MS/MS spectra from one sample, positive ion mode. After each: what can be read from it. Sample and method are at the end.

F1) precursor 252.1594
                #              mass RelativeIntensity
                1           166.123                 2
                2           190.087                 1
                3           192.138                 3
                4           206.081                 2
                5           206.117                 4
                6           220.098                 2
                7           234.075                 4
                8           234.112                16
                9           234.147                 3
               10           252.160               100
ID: Ion formula probably C14H22NO3+. Elutes at 78 s.

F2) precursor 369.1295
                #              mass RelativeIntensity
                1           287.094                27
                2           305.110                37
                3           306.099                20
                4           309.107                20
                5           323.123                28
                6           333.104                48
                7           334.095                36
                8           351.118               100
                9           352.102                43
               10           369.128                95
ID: No confident match or formula. Elutes at 69 s.

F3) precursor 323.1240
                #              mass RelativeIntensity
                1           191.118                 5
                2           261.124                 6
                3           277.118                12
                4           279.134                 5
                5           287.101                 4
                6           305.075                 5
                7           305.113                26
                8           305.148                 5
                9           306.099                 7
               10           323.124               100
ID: The ion is C15H19N2O6+. Elutes at 54 s.
Annotated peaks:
- 191.118: C11H15N2O+ (C4H4O5 lost)
- 261.124: C14H17N2O3+ (CH2O3 lost)
- 277.118: C14H17N2O4+ (CH2O2 lost)
- 279.134: C14H19N2O4+ (CO2 lost)
- 323.124: C15H19N2O6+ precursor

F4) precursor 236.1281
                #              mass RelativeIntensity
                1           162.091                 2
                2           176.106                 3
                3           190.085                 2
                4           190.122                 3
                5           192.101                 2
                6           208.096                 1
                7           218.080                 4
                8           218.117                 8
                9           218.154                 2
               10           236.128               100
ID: The ion is C13H18NO3+. This scan alone may not settle the call. Elutes at 75 s.

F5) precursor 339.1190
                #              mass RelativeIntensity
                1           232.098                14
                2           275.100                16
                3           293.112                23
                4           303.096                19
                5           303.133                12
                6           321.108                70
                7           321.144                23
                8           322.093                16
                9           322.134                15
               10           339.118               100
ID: Likely formula C15H18N2O7 ([M+H]+, ion C15H19N2O7+). Elutes at 62 s.

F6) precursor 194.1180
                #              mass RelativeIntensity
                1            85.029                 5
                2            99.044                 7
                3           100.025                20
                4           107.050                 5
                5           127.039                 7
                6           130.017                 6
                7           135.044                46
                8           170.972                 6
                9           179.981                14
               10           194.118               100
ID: Ion formula probably C11H16NO2+. Elutes at 46 s.
Annotated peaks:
- 85.029: C4H5O2+ (C7H11N lost)
- 99.044: C5H7O2+ (C6H9N lost)
- 107.050: C7H7O+ (C4H9NO lost)
- 135.044: C8H7O2+ (C3H9N lost)
- 194.118: C11H16NO2+ precursor

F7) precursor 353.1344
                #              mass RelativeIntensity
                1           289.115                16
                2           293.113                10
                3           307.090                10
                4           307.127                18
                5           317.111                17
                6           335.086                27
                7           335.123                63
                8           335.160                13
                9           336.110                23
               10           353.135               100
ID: Ion formula probably C16H21N2O7+. Elutes at 81 s.

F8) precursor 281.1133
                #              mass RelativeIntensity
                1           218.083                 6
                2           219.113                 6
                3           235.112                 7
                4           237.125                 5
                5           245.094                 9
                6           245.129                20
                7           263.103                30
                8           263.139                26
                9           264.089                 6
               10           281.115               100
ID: The ion is C13H17N2O5+. This scan alone may not settle the call. Elutes at 59 s.
Annotated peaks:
- 218.083: C12H12NO3+ (CH5NO2 lost)
- 219.113: C12H15N2O2+ (CH2O3 lost)
- 237.125: C12H17N2O3+ (CO2 lost)
- 245.094: C13H13N2O3+ (2 H2O lost)
- 263.103: C13H15N2O4+ (H2O lost)
- 281.115: C13H17N2O5+ precursor

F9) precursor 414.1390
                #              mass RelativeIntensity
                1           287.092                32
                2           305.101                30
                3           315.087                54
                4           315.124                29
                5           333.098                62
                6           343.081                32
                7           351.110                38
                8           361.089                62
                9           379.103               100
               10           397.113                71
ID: Likely formula C18H20O10 ([M+NH4]+, ion C18H24NO10+). Elutes at 71 s.
Annotated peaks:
- 287.092: C16H15O5+ (C2H9NO5 lost)
- 315.087: C17H15O6+ (CH9NO4 lost)
- 333.098: C17H17O7+ (CH7NO3 lost)
- 343.081: C18H15O7+ (H9NO3 lost)
- 379.103: C18H19O9+ (H2O + NH3 lost)
- 397.113: C18H21O10+ (NH3 lost)

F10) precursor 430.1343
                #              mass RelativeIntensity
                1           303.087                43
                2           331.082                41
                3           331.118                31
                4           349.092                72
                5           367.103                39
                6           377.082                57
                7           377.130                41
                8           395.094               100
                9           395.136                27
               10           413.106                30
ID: Likely formula C18H20O11 ([M+NH4]+, ion C18H24NO11+). Elutes at 68 s.
Annotated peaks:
- 303.087: C16H15O6+ (C2H9NO5 lost)
- 331.082: C17H15O7+ (CH9NO4 lost)
- 349.092: C17H17O8+ (CH7NO3 lost)
- 367.103: C17H19O9+ (CH5NO2 lost)

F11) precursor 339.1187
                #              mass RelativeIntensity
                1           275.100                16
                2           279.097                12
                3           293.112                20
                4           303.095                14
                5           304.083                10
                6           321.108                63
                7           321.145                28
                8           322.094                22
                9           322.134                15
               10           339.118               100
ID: Ion formula probably C15H19N2O7+. Elutes at 75 s.

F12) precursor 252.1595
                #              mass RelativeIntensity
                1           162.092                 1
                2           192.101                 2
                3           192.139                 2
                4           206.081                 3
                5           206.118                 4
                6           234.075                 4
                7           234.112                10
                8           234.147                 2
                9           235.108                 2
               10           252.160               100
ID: Ion formula probably C14H22NO3+. Elutes at 62 s.

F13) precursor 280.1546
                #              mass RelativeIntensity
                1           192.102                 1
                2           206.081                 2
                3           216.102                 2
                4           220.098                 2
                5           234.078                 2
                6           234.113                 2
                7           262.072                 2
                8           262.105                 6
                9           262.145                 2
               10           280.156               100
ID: Ion formula probably C15H22NO4+. Elutes at 55 s.
Annotated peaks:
- 192.102: C11H14NO2+ (C4H8O2 lost)
- 206.081: C11H12NO3+ (C4H10O lost)
- 216.102: C13H14NO2+ (C2H8O2 lost)
- 220.098: C12H14NO3+ (C3H8O lost)
- 234.113: C13H16NO3+ (C2H6O lost)
- 262.145: C15H20NO3+ (H2O lost)
- 280.156: C15H22NO4+ precursor

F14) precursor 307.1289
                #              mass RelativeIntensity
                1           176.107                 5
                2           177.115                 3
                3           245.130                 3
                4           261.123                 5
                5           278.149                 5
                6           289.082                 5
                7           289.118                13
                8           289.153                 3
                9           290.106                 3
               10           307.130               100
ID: Likely formula C15H18N2O5 ([M+H]+, ion C15H19N2O5+). Elutes at 60 s.
Annotated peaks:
- 176.107: C11H14NO+ (C4H5NO4 lost)
- 177.115: C11H15NO+•
- 245.130: C14H17N2O2+ (CH2O3 lost)
- 289.118: C15H17N2O4+ (H2O lost)
- 307.130: C15H19N2O5+ precursor

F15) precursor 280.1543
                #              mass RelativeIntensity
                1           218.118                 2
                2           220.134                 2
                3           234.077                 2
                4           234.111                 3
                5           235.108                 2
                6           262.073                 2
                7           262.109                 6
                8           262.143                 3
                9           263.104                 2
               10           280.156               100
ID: The ion is C15H22NO4+. Elutes at 63 s.

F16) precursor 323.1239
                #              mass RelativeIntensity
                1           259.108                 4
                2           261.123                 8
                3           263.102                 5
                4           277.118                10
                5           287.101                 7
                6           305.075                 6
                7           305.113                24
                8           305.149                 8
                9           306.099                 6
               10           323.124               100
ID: The ion is C15H19N2O6+. Elutes at 66 s.

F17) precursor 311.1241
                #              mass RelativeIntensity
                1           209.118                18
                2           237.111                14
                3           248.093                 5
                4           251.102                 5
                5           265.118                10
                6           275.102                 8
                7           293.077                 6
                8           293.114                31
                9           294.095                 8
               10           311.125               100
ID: Likely formula C14H18N2O6 ([M+H]+, ion C14H19N2O6+). Elutes at 54 s.
Annotated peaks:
- 209.118: C12H17O3+ (C2H2N2O3 lost)
- 248.093: C13H14NO4+ (CH5NO2 lost)
- 265.118: C13H17N2O4+ (CH2O2 lost)
- 293.114: C14H17N2O5+ (H2O lost)
- 311.125: C14H19N2O6+ precursor

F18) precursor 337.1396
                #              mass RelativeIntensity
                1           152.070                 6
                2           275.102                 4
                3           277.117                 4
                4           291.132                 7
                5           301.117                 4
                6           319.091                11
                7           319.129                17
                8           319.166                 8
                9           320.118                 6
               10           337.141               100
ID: Ion formula probably C16H21N2O6+. Elutes at 69 s.
Annotated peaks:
- 152.070: C8H10NO2+ (C8H11NO4 lost)
- 275.102: C14H15N2O4+ (C2H6O2 lost)
- 337.141: C16H21N2O6+ precursor

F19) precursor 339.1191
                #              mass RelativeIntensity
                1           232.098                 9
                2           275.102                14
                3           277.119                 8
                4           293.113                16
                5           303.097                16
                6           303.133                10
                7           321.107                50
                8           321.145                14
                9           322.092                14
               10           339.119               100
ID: Likely formula C15H18N2O7 ([M+H]+, ion C15H19N2O7+). Elutes at 56 s.
Annotated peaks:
- 232.098: C13H14NO3+ (C2H5NO4 lost)
- 277.119: C14H17N2O4+ (CH2O3 lost)
- 322.092: C15H16NO7+ (NH3 lost)
- 339.119: C15H19N2O7+ precursor

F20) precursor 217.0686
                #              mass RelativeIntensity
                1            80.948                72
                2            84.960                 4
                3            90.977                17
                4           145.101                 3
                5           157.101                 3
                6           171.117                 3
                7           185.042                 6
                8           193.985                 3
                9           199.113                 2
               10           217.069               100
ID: Likely inorganic or metal-containing ion. Elutes at 46 s.

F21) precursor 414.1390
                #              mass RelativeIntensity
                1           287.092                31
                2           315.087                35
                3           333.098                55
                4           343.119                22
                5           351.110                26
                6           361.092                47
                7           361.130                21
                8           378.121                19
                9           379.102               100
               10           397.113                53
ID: Likely formula C18H20O10 ([M+NH4]+, ion C18H24NO10+). Elutes at 77 s.
Annotated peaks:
- 287.092: C16H15O5+ (C2H9NO5 lost)
- 315.087: C17H15O6+ (CH9NO4 lost)
- 333.098: C17H17O7+ (CH7NO3 lost)
- 361.092: C18H17O8+ (2 H2O + NH3 lost)

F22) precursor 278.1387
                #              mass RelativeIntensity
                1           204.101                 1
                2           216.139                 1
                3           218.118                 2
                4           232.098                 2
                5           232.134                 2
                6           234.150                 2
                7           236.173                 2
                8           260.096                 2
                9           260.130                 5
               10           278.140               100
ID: Likely formula C15H19NO4 ([M+H]+, ion C15H20NO4+). Elutes at 66 s.
Annotated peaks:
- 216.139: C14H18NO+ (CH2O3 lost)
- 218.118: C13H16NO2+ (C2H4O2 lost)
- 232.098: C13H14NO3+ (C2H6O lost)
- 232.134: C14H18NO2+ (CH2O2 lost)
- 234.150: C14H20NO2+ (CO2 lost)
- 278.140: C15H20NO4+ precursor

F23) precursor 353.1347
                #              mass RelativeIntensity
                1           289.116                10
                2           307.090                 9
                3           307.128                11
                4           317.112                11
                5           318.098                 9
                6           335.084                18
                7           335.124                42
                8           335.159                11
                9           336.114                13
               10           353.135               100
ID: Ion formula probably C16H21N2O7+. Elutes at 61 s.
Annotated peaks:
- 289.116: C12H19NO7+•
- 318.098: C16H16NO6+ (H2O + NH3 lost)
- 335.124: C16H19N2O6+ (H2O lost)
- 353.135: C16H21N2O7+ precursor

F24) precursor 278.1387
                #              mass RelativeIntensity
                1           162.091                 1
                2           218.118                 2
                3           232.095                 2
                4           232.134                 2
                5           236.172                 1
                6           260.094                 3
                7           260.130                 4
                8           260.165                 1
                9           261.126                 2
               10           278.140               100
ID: Likely formula C15H19NO4 ([M+H]+, ion C15H20NO4+). Elutes at 57 s.
Annotated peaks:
- 162.091: C10H12NO+ (C5H8O3 lost)
- 218.118: C13H16NO2+ (C2H4O2 lost)
- 232.134: C14H18NO2+ (CH2O2 lost)
- 278.140: C15H20NO4+ precursor

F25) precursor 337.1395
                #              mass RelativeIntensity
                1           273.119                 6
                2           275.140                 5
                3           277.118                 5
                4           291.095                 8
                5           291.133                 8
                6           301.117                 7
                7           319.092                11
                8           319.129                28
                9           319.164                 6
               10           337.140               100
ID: Ion formula probably C16H21N2O6+. Elutes at 81 s.
Annotated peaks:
- 275.140: C15H19N2O3+ (CH2O3 lost)
- 319.129: C16H19N2O5+ (H2O lost)
- 337.140: C16H21N2O6+ precursor

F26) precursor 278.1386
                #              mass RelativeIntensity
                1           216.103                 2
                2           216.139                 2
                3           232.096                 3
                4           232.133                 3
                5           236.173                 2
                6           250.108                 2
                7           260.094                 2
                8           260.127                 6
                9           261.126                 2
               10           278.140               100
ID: The ion is C15H20NO4+. Elutes at 81 s.

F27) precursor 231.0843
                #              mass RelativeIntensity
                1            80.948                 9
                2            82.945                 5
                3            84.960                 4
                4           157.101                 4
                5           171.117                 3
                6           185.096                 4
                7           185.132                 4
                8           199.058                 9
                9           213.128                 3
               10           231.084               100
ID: The ion is C8H16NaO6+. This scan alone may not settle the call. Elutes at 46 s.

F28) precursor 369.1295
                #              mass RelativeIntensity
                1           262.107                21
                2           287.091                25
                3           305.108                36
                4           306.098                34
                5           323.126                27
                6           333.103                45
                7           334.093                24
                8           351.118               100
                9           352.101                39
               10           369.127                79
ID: Neutral losses: H2O + NH3 to 334.093, CH2O2 to 323.126. Elutes at 80 s.

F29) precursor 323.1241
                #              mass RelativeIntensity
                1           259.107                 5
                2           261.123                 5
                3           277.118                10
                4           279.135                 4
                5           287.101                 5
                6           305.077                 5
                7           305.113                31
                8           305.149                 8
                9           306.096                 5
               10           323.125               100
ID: The ion is C15H19N2O6+. Elutes at 60 s.

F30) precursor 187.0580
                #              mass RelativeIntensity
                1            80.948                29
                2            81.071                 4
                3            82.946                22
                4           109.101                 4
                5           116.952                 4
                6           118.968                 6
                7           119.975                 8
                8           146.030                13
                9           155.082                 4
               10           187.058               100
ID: Ion formula probably C6H12NaO5+. This scan alone may not settle the call. Elutes at 46 s.

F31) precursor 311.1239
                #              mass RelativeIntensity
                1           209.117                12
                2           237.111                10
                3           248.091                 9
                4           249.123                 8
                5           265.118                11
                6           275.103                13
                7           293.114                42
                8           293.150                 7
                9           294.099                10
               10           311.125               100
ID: Likely formula C14H18N2O6 ([M+H]+, ion C14H19N2O6+). Elutes at 61 s.
Annotated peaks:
- 209.117: C12H17O3+ (C2H2N2O3 lost)
- 249.123: C13H17N2O3+ (CH2O3 lost)
- 275.103: C14H15N2O4+ (2 H2O lost)
- 293.114: C14H17N2O5+ (H2O lost)
- 311.125: C14H19N2O6+ precursor

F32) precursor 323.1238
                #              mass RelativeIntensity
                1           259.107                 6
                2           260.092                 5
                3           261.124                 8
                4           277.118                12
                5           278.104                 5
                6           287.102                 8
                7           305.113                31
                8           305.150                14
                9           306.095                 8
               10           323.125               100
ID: The ion is C15H19N2O6+. Elutes at 78 s.

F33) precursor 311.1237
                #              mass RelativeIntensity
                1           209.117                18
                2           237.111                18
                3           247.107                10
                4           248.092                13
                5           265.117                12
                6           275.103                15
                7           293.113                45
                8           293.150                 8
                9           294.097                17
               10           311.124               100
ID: Likely formula C14H18N2O6 ([M+H]+, ion C14H19N2O6+). Elutes at 73 s.
Annotated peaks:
- 209.117: C12H17O3+ (C2H2N2O3 lost)
- 248.092: C13H14NO4+ (CH5NO2 lost)
- 275.103: C14H15N2O4+ (2 H2O lost)
- 294.097: C14H16NO6+ (NH3 lost)
- 311.124: C14H19N2O6+ precursor

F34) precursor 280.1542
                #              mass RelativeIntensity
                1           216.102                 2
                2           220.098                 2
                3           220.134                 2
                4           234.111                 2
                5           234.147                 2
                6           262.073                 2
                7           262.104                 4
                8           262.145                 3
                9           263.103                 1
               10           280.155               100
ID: The ion is C15H22NO4+. Elutes at 72 s.
Annotated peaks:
- 216.102: C13H14NO2+ (C2H8O2 lost)
- 220.098: C12H14NO3+ (C3H8O lost)
- 220.134: C13H18NO2+ (C2H4O2 lost)
- 262.145: C15H20NO3+ (H2O lost)
- 280.155: C15H22NO4+ precursor

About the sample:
Source given for the study: environmental samples
Acquired on: Q Exactive
Preparation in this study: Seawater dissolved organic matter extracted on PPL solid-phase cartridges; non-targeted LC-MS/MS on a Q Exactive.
Sample metadata: extract: PPL solid-phase extraction; setting: California Current Ecosystem, summer 2019; material: seawater dissolved organic matter, PPL extract
Dataset: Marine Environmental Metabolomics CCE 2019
